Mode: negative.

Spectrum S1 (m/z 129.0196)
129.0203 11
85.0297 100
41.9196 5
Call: Ion C5H5O4-, likely [M-H]- of C5H6O4; structure open. A better scan would help confirm this. RT 787 s. Energy setting: 77.
Chance of each structure for C5H6O4 [M-H]-: Monomethyl fumarate, COC(=O)C=CC(=O)O, p=27%; Citraconic acid, CC(=CC(=O)O)C(=O)O, p=8%; O=C1CCC(C(=O)O)O1, p=3%; 2-(4-oxooxetan-2-yl)acetic acid, O=C(O)CC1CC(=O)O1, p=3%; none of these, p=59%
Annotated peaks: 85.0297 C4H5O2-; 129.0203 C5H5O4- (precursor)

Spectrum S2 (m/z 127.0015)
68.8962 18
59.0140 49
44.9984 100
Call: Reads as salt cluster ion (C3H4O4Na-). A better scan would help confirm this. RT 784 s. Energy setting: 77.

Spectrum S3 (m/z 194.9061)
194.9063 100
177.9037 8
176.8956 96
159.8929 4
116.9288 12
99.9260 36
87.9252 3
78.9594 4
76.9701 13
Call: Reads as inorganic or metal-containing ion. RT 784 s. Energy setting: 77.

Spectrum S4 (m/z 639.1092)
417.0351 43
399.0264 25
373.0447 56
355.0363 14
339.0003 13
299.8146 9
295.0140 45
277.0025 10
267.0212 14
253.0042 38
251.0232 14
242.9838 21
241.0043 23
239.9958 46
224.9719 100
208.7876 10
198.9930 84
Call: Best ion formula, uncertain: C26H23N8O8S2-. A better scan would help confirm this. RT 784 s. Energy setting: 77.
Annotated peaks: 241.0043 C7H5N4O4S-; 253.0042 C8H5N4O4S-

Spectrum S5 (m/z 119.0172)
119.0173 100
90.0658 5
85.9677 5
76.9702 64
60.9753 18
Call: Best ion formula, uncertain: C4H7O2S-. RT 785 s. Energy setting: 77.
Annotated peaks: 60.9753 CHOS-; 76.9702 CHO2S-; 119.0173 C4H7O2S- (precursor)

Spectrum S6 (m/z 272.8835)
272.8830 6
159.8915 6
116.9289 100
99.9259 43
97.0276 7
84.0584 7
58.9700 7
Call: Reads as inorganic or metal-containing ion. RT 784 s. Energy setting: 77.

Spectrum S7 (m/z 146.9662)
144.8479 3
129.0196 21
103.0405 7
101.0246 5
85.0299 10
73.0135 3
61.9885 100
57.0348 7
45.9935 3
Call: No annotation. RT 785 s. Energy setting: 77.

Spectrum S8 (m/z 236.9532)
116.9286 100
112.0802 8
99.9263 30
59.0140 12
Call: Reads as inorganic or metal-containing ion. A better scan would help confirm this. RT 786 s. Energy setting: 77.

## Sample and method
Source: Escherichia coli
Acquired on: Thermo Orbitrap Exploris 240
Sample: material: bacterial cell pellet; time: 2 h; strain: clinical isolate; dose: 4x MIC
Data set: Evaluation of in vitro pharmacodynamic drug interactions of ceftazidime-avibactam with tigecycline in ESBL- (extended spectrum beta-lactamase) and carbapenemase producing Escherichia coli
